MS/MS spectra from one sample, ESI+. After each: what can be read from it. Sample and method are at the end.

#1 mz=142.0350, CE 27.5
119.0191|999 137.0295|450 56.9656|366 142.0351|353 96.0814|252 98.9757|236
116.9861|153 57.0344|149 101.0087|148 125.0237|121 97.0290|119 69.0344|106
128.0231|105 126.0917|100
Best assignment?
Reads as magnesium adduct ion (MgC4H8NO3+).

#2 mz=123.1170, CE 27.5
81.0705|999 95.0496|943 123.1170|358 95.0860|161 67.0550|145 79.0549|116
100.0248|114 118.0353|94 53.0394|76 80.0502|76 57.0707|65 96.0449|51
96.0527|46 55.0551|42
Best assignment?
Tentative composition C9H15+. This spectrum alone may not be enough to confirm it.
Fragment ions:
m/z 123.1170 precursor
m/z 95.0860 C7H11+ (loss of C2H4)
m/z 81.0705 C6H9+ (loss of C3H6)
m/z 79.0549 C6H7+ (loss of C3H8)
m/z 67.0550 C5H7+ (loss of C4H8)
m/z 57.0707 C4H9+ (loss of C5H6)
m/z 55.0551 C4H7+ (loss of C5H8)
m/z 53.0394 C4H5+ (loss of C5H10)

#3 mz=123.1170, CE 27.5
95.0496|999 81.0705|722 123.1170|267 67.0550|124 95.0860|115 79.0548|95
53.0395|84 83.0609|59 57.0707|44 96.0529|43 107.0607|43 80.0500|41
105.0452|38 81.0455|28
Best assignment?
The ion is C9H15+.

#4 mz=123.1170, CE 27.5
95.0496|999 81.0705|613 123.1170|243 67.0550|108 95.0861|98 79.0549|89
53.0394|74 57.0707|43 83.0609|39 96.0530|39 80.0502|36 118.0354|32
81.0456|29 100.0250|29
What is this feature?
The ion is C9H15+.

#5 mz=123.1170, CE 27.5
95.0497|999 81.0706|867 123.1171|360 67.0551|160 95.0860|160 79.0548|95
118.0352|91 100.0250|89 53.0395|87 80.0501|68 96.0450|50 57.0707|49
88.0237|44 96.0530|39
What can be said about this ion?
The ion is C9H15+.
Fragment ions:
m/z 123.1171 precursor
m/z 95.0860 C7H11+ (loss of C2H4)
m/z 81.0706 C6H9+ (loss of C3H6)
m/z 79.0548 C6H7+ (loss of C3H8)
m/z 67.0551 C5H7+ (loss of C4H8)
m/z 57.0707 C4H9+ (loss of C5H6)
m/z 53.0395 C4H5+ (loss of C5H10)

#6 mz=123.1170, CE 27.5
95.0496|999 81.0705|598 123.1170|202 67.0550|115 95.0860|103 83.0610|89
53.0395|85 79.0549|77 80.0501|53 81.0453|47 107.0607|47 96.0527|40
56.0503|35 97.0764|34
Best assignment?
Tentative composition C9H15+. This spectrum alone may not be enough to confirm it.

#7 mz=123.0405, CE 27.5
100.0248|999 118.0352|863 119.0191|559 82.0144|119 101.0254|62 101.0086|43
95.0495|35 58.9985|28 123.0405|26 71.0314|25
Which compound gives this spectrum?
Reads as magnesium adduct ion (MgC4H7N2O+).

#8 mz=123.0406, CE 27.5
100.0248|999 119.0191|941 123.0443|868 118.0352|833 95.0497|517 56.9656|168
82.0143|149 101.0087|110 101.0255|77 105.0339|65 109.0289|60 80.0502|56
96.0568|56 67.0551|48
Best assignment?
Reads as magnesium adduct ion (MgC4H7N2O+).

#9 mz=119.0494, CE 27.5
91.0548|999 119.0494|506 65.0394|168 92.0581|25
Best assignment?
The ion is C8H7O+.
Fragment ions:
m/z 119.0494 precursor
m/z 91.0548 C7H7+ (loss of CO)
m/z 65.0394 C5H5+ (loss of C3H2O)
Possible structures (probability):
Phenylacetic acid, O=C(O)Cc1ccccc1 as [M+H-H2O]+ 30%
4-ethenylidenecyclohexa-2,5-dien-1-one, C=C=C1C=CC(=O)C=C1 as [M+H]+ 4%
other 66%

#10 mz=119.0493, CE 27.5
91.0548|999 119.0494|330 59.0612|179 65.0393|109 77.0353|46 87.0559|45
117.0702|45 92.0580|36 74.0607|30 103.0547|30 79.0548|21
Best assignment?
Tentative composition C8H7O+. This spectrum alone may not be enough to confirm it.
Fragment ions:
m/z 119.0494 precursor
m/z 91.0548 C7H7+ (loss of CO)
m/z 65.0393 C5H5+ (loss of C3H2O)
Possible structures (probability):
Phenylacetic acid, O=C(O)Cc1ccccc1 as [M+H-H2O]+ 30%
4-ethenylidenecyclohexa-2,5-dien-1-one, C=C=C1C=CC(=O)C=C1 as [M+H]+ 3%
other 67%

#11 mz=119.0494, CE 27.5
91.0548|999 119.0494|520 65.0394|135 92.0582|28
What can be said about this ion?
The ion is C8H7O+.
Fragment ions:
m/z 119.0494 precursor
m/z 91.0548 C7H7+ (loss of CO)
m/z 65.0394 C5H5+ (loss of C3H2O)
Possible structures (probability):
Phenylacetic acid, O=C(O)Cc1ccccc1 as [M+H-H2O]+ 30%
4-ethenylidenecyclohexa-2,5-dien-1-one, C=C=C1C=CC(=O)C=C1 as [M+H]+ 4%
other 66%

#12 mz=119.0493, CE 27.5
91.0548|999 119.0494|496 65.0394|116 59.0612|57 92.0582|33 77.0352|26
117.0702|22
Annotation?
The ion is C8H7O+.
Fragment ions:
m/z 119.0494 precursor
m/z 91.0548 C7H7+ (loss of CO)
m/z 65.0394 C5H5+ (loss of C3H2O)
Possible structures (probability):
Phenylacetic acid, O=C(O)Cc1ccccc1 as [M+H-H2O]+ 30%
4-ethenylidenecyclohexa-2,5-dien-1-one, C=C=C1C=CC(=O)C=C1 as [M+H]+ 4%
other 66%

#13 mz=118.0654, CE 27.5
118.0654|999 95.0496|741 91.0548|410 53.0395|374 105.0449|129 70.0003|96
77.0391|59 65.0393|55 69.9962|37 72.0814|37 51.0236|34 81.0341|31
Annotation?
Tentative composition C8H8N+.

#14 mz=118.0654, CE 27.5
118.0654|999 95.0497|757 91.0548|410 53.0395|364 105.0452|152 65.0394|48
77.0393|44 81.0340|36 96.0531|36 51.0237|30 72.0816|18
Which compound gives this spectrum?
Tentative composition C8H8N+.

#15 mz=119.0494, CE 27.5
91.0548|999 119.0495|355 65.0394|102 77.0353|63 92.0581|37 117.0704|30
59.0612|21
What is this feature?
The ion is C8H7O+.
Fragment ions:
m/z 119.0495 precursor
m/z 91.0548 C7H7+ (loss of CO)
m/z 65.0394 C5H5+ (loss of C3H2O)
Possible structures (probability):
Phenylacetic acid, O=C(O)Cc1ccccc1 as [M+H-H2O]+ 30%
4-ethenylidenecyclohexa-2,5-dien-1-one, C=C=C1C=CC(=O)C=C1 as [M+H]+ 4%
other 66%

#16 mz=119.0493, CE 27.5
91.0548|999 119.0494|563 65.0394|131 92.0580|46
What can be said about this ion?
The ion is C8H7O+.
Fragment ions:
m/z 119.0494 precursor
m/z 91.0548 C7H7+ (loss of CO)
m/z 65.0394 C5H5+ (loss of C3H2O)
Possible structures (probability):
Phenylacetic acid, O=C(O)Cc1ccccc1 as [M+H-H2O]+ 30%
4-ethenylidenecyclohexa-2,5-dien-1-one, C=C=C1C=CC(=O)C=C1 as [M+H]+ 4%
other 66%

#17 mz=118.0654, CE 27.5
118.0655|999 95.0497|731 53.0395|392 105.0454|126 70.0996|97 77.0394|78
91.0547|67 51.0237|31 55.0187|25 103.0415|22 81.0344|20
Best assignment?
Tentative composition C8H8N+.

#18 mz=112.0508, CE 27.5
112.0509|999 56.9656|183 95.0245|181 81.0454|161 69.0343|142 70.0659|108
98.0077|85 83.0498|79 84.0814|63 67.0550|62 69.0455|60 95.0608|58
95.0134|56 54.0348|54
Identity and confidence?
Tentative composition C4H6N3O+. This spectrum alone may not be enough to confirm it.

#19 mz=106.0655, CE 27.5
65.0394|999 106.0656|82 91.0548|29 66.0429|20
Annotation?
Tentative composition C7H8N+.
Fragment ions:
m/z 106.0656 precursor
m/z 65.0394 C5H5+ (loss of C2H3N)

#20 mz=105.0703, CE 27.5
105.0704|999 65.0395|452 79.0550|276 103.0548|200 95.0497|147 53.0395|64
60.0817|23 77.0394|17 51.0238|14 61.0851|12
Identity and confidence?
Tentative composition C8H9+. This spectrum alone may not be enough to confirm it.
Fragment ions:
m/z 105.0704 precursor
m/z 79.0550 C6H7+ (loss of C2H2)
m/z 65.0395 C5H5+ (loss of C3H4)
m/z 53.0395 C4H5+ (loss of C4H4)
Possible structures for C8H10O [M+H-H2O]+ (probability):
2-Phenylethanol, OCCc1ccccc1 23%
1-Phenylethanol, CC(O)c1ccccc1 4%
other 73%

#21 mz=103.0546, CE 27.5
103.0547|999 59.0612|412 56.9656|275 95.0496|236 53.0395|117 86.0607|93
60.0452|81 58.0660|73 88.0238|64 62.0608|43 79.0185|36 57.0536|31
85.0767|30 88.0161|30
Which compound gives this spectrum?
Tentative composition C8H7+. This spectrum alone may not be enough to confirm it.

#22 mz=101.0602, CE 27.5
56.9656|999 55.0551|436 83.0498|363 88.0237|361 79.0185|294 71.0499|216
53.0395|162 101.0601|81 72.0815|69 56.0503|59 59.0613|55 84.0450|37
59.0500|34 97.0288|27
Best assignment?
Tentative composition C5H9O2+. Some main peaks are unassigned, so the spectrum may be mixed.

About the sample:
Species named by the depositors: Michelia maudiae
MS platform: Q Exactive
Dataset: Reference metabolome of Michelia maudiae, several tissues, redundant spectra removed
